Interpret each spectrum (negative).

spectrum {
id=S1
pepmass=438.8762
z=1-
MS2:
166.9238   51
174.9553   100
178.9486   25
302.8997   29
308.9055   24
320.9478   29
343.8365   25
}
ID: Reads as inorganic or metal-containing ion. It comes off at 1423 s. Collision energy 25.

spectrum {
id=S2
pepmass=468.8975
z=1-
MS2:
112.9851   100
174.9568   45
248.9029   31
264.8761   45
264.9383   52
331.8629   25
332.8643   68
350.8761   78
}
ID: Reads as inorganic or metal-containing ion. It comes off at 1423 s. Collision energy 25.

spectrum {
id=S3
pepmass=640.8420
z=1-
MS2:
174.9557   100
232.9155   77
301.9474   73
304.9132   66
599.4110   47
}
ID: Reads as inorganic or metal-containing ion. It comes off at 1424 s. Collision energy 25.

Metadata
Organism or sample type: Homo sapiens
Mass spectrometer: ABI Sciex 6600 TripleTOF
Preparation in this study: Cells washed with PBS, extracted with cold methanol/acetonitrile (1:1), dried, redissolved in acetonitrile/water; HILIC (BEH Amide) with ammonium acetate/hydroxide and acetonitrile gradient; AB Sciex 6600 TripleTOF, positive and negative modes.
Material: Cultured cells
Genotype: wild type
Strain: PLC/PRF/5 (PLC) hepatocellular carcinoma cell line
This injection: chromatography: HILIC; ACQUITY UPLC BEH Amide (100 x 2.1mm,1.7um)
Title: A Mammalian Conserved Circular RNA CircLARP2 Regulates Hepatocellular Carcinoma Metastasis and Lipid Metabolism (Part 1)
